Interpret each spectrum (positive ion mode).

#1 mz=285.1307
57.0339:46 "C3H5O+"
99.0440:78 "C5H7O2+ (loss of C9H14O4)"
101.0597:29 "C5H9O2+ (loss of C9H12O4)"
109.0648:21 "C7H9O+ (loss of C7H12O5)"
123.0803:22
125.0597:47 "C7H9O2+ (loss of C7H12O4)"
127.0756:22 "C7H11O2+ (loss of C7H10O4)"
141.0910:23 "C8H13O2+ (loss of C6H8O4)"
211.0962:34 "C11H15O4+ (loss of C3H6O2)"
215.1065:21
233.1170:31
251.1271:67
269.1377:42
285.1311:100 "precursor"
Best ion formula, uncertain: C14H21O6+. Another ion of the same compound would help confirm this. It comes off at 146 s.

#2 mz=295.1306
107.0490:45 "C7H7O+ (loss of C12H12O2)"
131.0491:43 "C9H7O+ (loss of C10H12O2)"
132.0570:22
133.0648:100 "C9H9O+ (loss of C10H10O2)"
159.0802:7 "C11H11O+ (loss of C8H8O2)"
177.0909:11 "C11H13O2+ (loss of C8H6O)"
199.0754:22 "C13H11O2+ (loss of C6H8O)"
209.1166:9
211.0753:34 "C14H11O2+ (loss of C5H8O)"
225.0909:11 "C15H13O2+ (loss of C4H6O)"
237.0905:33 "C16H13O2+ (loss of C3H6O)"
253.0854:13 "C16H13O3+ (loss of C3H6)"
277.1211:25 "C19H17O2+ (loss of H2O)"
279.1369:46
Best ion formula, uncertain: C19H19O3+. This scan alone may not settle the call. It comes off at 146 s.
Ranked candidates for C19H18O3 [M+H]+: O=C1C=CCCc2ccc(O)c(c2)-c2cc(ccc2O)CC1: 0.08; O=C1C=CCCCc2ccc(O)c(c2)-c2cc(ccc2O)C1: 0.04; not listed: 0.88

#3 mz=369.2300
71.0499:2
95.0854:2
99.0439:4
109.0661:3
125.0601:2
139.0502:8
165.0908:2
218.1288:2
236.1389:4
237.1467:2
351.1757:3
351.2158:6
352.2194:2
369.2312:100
Tentative formulas, best first: C21H29N4O2+, score 0.17. Low-mass fragments fit 109.0661 C7H9O+, 95.0854 C7H11+, 71.0499 C4H7O+. It comes off at 140 s.

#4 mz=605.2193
137.0615:4
151.0390:6 "C8H7O3+"
161.0610:3
167.0722:4
179.0704:5 "C10H11O3+"
181.0494:14 "C9H9O4+"
189.0550:5 "C11H9O3+"
193.0884:5
219.1047:4
249.1128:6 "C14H17O4+"
250.1183:3
397.1319:4
445.1905:5 "C17H33O13+ (loss of C11H5Na)"
605.2196:100 "precursor"
[M+Na]+ of C28H38O13; a weak lead is Lyoniresinol 9'-glucoside, COc1cc(C2c3c(cc(OC)c(O)c3OC)CC(CO)C2COC2OC(CO)C(O)C(O)C2O)cc(OC)c1O or something close to it. It comes off at 135 s.
Ranked candidates for C28H38O13 [M+Na]+: Lyoniresinol 9'-glucoside, COc1cc(C2c3c(cc(OC)c(O)c3OC)CC(CO)C2COC2OC(CO)C(O)C(O)C2O)cc(OC)c1O: 0.35; Lyoniresinol 9-glucoside, COc1cc(C2c3c(cc(OC)c(O)c3OC)CC(COC3OC(CO)C(O)C(O)C3O)C2CO)cc(OC)c1O: 0.05; not listed: 0.60

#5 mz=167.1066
79.0543:7 "C6H7+ (loss of C4H8O2)"
81.0699:11 "C6H9+ (loss of C4H6O2)"
84.9596:100
93.0698:11 "C7H9+ (loss of C3H6O2)"
102.9701:23
107.0854:57 "C8H11+ (loss of C2H4O2)"
109.0647:24 "C7H9O+ (loss of C3H6O)"
120.9807:10
121.1011:20 "C9H13+ (loss of CH2O2)"
141.0546:9
143.9969:7
149.0959:54 "C10H13O+ (loss of H2O)"
150.0994:8
167.1064:40 "precursor"
Ion formula C10H15O2+; adduct and structure open. It comes off at 132 s.

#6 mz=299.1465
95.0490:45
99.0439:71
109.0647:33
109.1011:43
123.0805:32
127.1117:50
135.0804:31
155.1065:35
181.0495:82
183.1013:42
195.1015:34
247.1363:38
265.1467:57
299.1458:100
Low-mass fragments fit 109.1011 C8H13+. It comes off at 142 s.

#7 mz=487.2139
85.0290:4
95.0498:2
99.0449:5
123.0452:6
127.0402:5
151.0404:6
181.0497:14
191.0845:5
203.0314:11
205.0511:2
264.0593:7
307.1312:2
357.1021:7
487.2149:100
Low-mass fragments fit 123.0452 C7H7O2+, 99.0449 C5H7O2+, 85.0290 C4H5O2+. It comes off at 141 s.

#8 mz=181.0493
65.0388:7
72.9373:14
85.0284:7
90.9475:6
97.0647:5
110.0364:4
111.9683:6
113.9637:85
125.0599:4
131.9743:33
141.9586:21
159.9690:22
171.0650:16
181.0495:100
Ion formula C9H9O4+; adduct and structure open. Much of the strong signal is not assigned to this ion. It comes off at 146 s.

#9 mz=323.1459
95.0491:5 "C6H7O+"
97.0649:3 "C6H9O+"
99.0439:5 "C5H7O2+"
109.0648:3 "C7H9O+"
111.0804:4 "C7H11O+"
123.0803:3
149.0961:4 "C10H13O+ (loss of C5H11NaO5)"
181.0495:13 "C9H9O4+ (loss of C6H15NaO2)"
211.0758:4
249.1153:4
251.1254:7 "C12H20NaO4+ (loss of C3H4O2)"
305.1406:5
307.1562:4
323.1456:100 "precursor"
Best ion formula, uncertain: C15H24NaO6+. It comes off at 133 s.

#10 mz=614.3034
85.0284:18 "C4H5O2+"
121.0648:30 "C8H9O+"
181.0494:15 "C9H9O4+"
193.1224:13 "C12H17O2+"
199.1119:13 "C14H15O+"
211.1328:19 "C12H19O3+"
217.1222:68 "C14H17O2+"
218.1256:12
235.1325:85 "C14H19O3+"
236.1358:15
253.1429:100 "C14H21O4+"
254.1461:17
271.1532:19 "C14H23O5+"
289.1636:26 "C14H25O6+"
[M+NH4]+ of C26H44O15; a weak lead is CC(CC=CCC(C)C(CC(=O)O)OC1OC(COC2OC(C)C(O)C(O)C2O)C(O)C(O)C1O)C(O)CC(=O)O or something close to it. It comes off at 141 s.
Ranked candidates for C26H44O15 [M+NH4]+: CC(CC=CCC(C)C(CC(=O)O)OC1OC(COC2OC(C)C(O)C(O)C2O)C(O)C(O)C1O)C(O)CC(=O)O: 0.11; not listed: 0.89

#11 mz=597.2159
107.0490:12 "C7H7O+"
127.0389:12 "C6H7O3+"
167.0701:65 "C9H11O3+"
181.0494:100 "C9H9O4+"
182.0528:10
187.0754:13 "C12H11O2+"
219.1011:8 "C13H15O3+"
221.0802:10 "C12H13O4+"
233.0803:86 "C13H13O4+"
234.0837:14
263.0907:23 "C14H15O5+"
387.1433:8 "C21H23O7+"
417.1541:36 "C22H25O8+ (loss of C6H12O6)"
418.1572:12
[M+H]+ of C28H36O14; a weak lead is COc1cc(C(=O)C2COC(c3cc(OC)c(OC4OC(CO)C(O)C(O)C4O)c(OC)c3)C2CO)cc(OC)c1O or something close to it. Class: Lignan glycosides. It comes off at 145 s.

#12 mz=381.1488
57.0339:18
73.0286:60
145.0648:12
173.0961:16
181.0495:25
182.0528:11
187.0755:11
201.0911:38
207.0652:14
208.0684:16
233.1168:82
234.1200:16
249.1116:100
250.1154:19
Low-mass fragments fit 73.0286 C3H5O2+, 57.0339 C3H5O+. It comes off at 143 s.

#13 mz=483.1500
81.0335:2
85.0284:3
137.0598:4
140.0468:5
151.0389:11 "C8H7O3+"
153.1273:8 "C10H17O+"
155.0701:3
181.0495:100 "C9H9O4+"
182.0529:11
199.0598:4
203.0703:3
231.0649:8 "C13H11O4+"
325.0909:4
[M+H]+ of C22H26O12; a weak lead is 4-Hydroxy-2-methoxyphenol 1-O-(6-O-syringoyl)glucoside, COc1cc(O)ccc1OC1OC(COC(=O)c2cc(OC)c(O)c(OC)c2)C(O)C(O)C1O or something close to it. Class: Tannins. It comes off at 144 s.
Ranked candidates for C22H26O12 [M+H]+: COc1cc(OC2OC(COC(=O)c3cc(OC)c(O)c(OC)c3)C(O)C(O)C2O)ccc1O: 0.13; 4-Hydroxy-2-methoxyphenol 1-O-(6-O-syringoyl)glucoside, COc1cc(O)ccc1OC1OC(COC(=O)c2cc(OC)c(O)c(OC)c2)C(O)C(O)C1O: 0.07; not listed: 0.80

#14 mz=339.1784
95.0491:6 "C6H7O+"
99.0439:11 "C5H7O2+"
109.0647:9 "C7H9O+"
123.0804:8
125.0961:7
135.0803:7 "C9H11O+"
137.0597:7 "C8H9O2+"
164.0701:11
165.0914:6 "C10H13O2+ (loss of C8H14O4)"
182.0838:9
249.1125:6 "C14H17O4+ (loss of C4H10O2)"
249.1497:10 "C15H21O3+ (loss of C3H6O3)"
269.0101:6
339.1771:100 "precursor"
Best ion formula, uncertain: C18H27O6+. This spectrum alone may not be enough to confirm it. It comes off at 142 s.
Ranked candidates for C18H26O6 [M+H]+: bis(3-hydroxy-2,2-dimethylpropyl) benzene-1,4-dicarboxylate, CC(C)(CO)COC(=O)c1ccc(C(=O)OCC(C)(C)CO)cc1: 0.08; bis(5-hydroxypentyl) benzene-1,4-dicarboxylate, O=C(OCCCCCO)c1ccc(C(=O)OCCCCCO)cc1: 0.05; not listed: 0.87

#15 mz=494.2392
181.0491:13 "C9H9O4+"
211.0752:10 "C14H11O2+"
223.0757:12 "C15H11O2+"
223.1149:7
237.0908:36 "C16H13O2+"
238.0946:9
251.1053:6 "C17H15O2+"
251.1431:8 "C18H19O+"
261.1268:22 "C19H17O+"
262.1302:7
279.1371:100
280.1404:24
297.1475:57 "C19H21O3+ (loss of C6H15NO6)"
298.1502:14
Ion formula C25H36NO9+; adduct and structure open. It comes off at 142 s.

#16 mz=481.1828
85.0290:5 "C4H5O2+"
123.0439:10 "C7H7O2+"
137.0598:100 "C8H9O2+"
138.0632:9
151.0402:5 "C8H7O3+"
167.0721:7
181.0491:12 "C9H9O4+"
265.0852:14 "C17H13O3+"
285.1152:11
297.1107:19 "C18H17O4+ (loss of C9H12O4)"
303.0844:14 "C16H15O6+ (loss of C11H14O2)"
315.1213:19 "C18H19O5+ (loss of C9H10O3)"
316.1299:5
447.3539:5
Best ion formula, uncertain: C27H29O8+. It comes off at 132 s.

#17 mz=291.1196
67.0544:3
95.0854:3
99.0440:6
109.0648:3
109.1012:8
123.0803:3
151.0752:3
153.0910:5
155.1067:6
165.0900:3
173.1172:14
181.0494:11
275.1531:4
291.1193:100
Low-mass fragments fit 109.1012 C8H13+, 95.0854 C7H11+, 67.0544 C5H7+. It comes off at 139 s.

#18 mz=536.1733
85.0283:5 "C4H5O2+"
97.0283:4
103.0388:5 "C4H7O3+"
107.0490:5 "C7H7O+"
127.0390:7 "C6H7O3+"
145.0495:4 "C6H9O4+"
163.0750:12 "C10H11O2+"
167.0701:9 "C9H11O3+"
176.0703:4 "C10H10NO2+"
181.0494:36 "C9H9O4+"
182.0529:5
194.0811:8 "C10H12NO3+"
195.1015:100 "C11H15O3+"
196.1050:13
Likely formula C25H26O12 ([M+NH4]+, ion C25H30NO12+). Class: Tannins. This scan alone may not settle the call. It comes off at 133 s.

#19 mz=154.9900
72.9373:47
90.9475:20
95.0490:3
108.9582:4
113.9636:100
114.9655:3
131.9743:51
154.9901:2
Likely inorganic or metal-containing ion. It comes off at 138 s.

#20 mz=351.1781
95.0491:3 "C6H7O+"
99.0439:9 "C5H7O2+"
107.0855:4 "C8H11+"
109.0648:6 "C7H9O+"
123.0805:4
125.0599:3 "C7H9O2+"
125.0962:5
137.0597:4 "C8H9O2+"
151.0389:4 "C8H7O3+"
181.0495:5 "C9H9O4+ (loss of C8H19NaO2)"
197.1173:6 "C11H17O3+ (loss of C6H11NaO3)"
293.1359:3
333.1723:5
351.1773:100 "precursor"
Best ion formula, uncertain: C17H28NaO6+. It comes off at 142 s.

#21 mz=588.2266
140.0468:2
155.0701:3
167.0702:6 "C9H11O3+"
181.0494:100 "C9H9O4+"
182.0529:10
193.0860:8 "C11H13O3+"
199.0602:8 "C9H11O5+"
211.0963:16 "C11H15O4+"
325.0903:5 "C15H17O8+"
343.1017:5 "C15H19O9+"
Likely formula C26H34O14 ([M+NH4]+, ion C26H38NO14+). It comes off at 133 s.

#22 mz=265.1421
99.0439:9 "C5H7O2+ (loss of C8H15NaO2)"
129.0698:4 "C10H9+ (loss of C3H13NaO4)"
131.0855:10 "C10H11+ (loss of C3H11NaO4)"
157.0646:3
159.0802:18 "C11H11O+ (loss of C2H11NaO3)"
161.0958:5 "C11H13O+ (loss of C2H9NaO3)"
187.0753:17
189.0909:9
204.0781:7
219.1013:5
221.1164:4
231.1012:6
249.1115:100 "C12H18NaO4+ (loss of CH4)"
265.1408:7 "precursor"
Best ion formula, uncertain: C13H22NaO4+. Another ion of the same compound would help confirm this. It comes off at 141 s.

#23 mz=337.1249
95.0490:9 "C6H7O+"
99.0439:12 "C5H7O2+"
109.0647:8 "C7H9O+"
151.0772:6
181.0495:22 "C9H9O4+ (loss of C6H13NaO3)"
232.0490:6
232.0702:100
233.0780:16 "C11H14NaO4+ (loss of C4H8O3)"
234.0862:46
305.0981:28 "C14H18NaO6+ (loss of CH4O)"
306.1070:6
307.1150:15 "C14H20NaO6+ (loss of CH2O)"
319.1589:8
337.1288:70 "precursor"
Likely formula C15H22O7 ([M+Na]+, ion C15H22NaO7+). It comes off at 137 s.
Ranked candidates for C15H22O7 [M+Na]+: COc1cc(C=CCO)cc(OC)c1OC(CO)C(O)CO (in silico): 0.13; not listed: 0.87

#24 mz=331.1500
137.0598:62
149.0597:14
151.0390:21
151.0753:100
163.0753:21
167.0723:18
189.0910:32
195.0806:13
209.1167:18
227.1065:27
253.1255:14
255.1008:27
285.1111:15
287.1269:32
No confident match or formula. It comes off at 143 s.

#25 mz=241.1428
71.0493:12 "C4H7O+ (loss of C9H14O3)"
83.0491:4
99.0439:100 "C5H7O2+ (loss of C8H14O2)"
100.0472:6
107.0854:29 "C8H11+ (loss of C5H10O4)"
123.0804:3
125.0960:38
126.0994:4
143.1066:6 "C8H15O2+ (loss of C5H6O2)"
161.0958:4
165.0911:4
179.1064:6 "C11H15O2+ (loss of C2H6O2)"
183.1015:3
207.1015:10 "C12H15O3+ (loss of CH6O)"
Likely formula C13H20O4 ([M+H]+, ion C13H21O4+). It comes off at 137 s.
Ranked candidates for C13H20O4 [M+H]+: 6,6-dimethylundecane-2,5,7,10-tetrone, CC(=O)CCC(=O)C(C)(C)C(=O)CCC(C)=O (in silico): 0.13; tridecane-2,5,9,12-tetrone, CC(=O)CCC(=O)CCCC(=O)CCC(C)=O: 0.08; CC12CCC3(OO1)C(C)(C)CCC(=O)C3(C)O2: 0.03; not listed: 0.76

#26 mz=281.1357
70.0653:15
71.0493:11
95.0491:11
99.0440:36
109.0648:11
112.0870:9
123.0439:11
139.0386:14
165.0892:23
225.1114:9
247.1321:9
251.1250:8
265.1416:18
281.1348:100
Neutral losses: CH2O to 251.1250. Low-mass fragments fit 70.0653 C4H8N+. Commonly read as 70.0653 (proline immonium), though other structures fit. It comes off at 138 s.

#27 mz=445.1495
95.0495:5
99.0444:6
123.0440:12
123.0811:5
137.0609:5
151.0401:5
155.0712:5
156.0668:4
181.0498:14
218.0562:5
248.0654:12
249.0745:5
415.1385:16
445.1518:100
Neutral losses: CH2O to 415.1385. Low-mass fragments fit 137.0609 C8H9O2+. It comes off at 140 s.

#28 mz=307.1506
85.0284:4 "C4H5O2+"
85.0647:2 "C5H9O+"
99.0440:5 "C5H7O2+"
103.0390:4 "C4H7O3+"
107.0854:2 "C8H11+"
109.0648:4 "C7H9O+ (loss of C8H15NaO4)"
123.0804:3
127.0391:5 "C6H7O3+ (loss of C9H17NaO2)"
135.0803:2 "C9H11O+ (loss of C6H13NaO4)"
151.0753:2 "C9H11O2+ (loss of C6H13NaO3)"
167.0679:9 "C7H12NaO3+ (loss of C8H12O2)"
181.0496:3 "C9H9O4+ (loss of C6H15NaO)"
289.1403:7 "C15H22NaO4+ (loss of H2O)"
307.1504:100 "precursor"
Likely formula C15H24O5 ([M+Na]+, ion C15H24NaO5+). It comes off at 141 s.

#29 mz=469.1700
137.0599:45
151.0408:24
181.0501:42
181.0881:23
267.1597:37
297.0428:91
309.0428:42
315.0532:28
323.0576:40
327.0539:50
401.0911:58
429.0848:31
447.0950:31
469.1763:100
Unknown. It comes off at 133 s.

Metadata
Organism or sample type: Homo sapiens
MS platform: Q Exactive
Study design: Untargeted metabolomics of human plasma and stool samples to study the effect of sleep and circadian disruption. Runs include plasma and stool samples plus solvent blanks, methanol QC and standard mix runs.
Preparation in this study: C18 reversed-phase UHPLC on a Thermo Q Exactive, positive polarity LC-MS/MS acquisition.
Material: feces
Method: C18 RP-UHPLC, positive mode, Q Exactive
Project: ONR HumanStudy
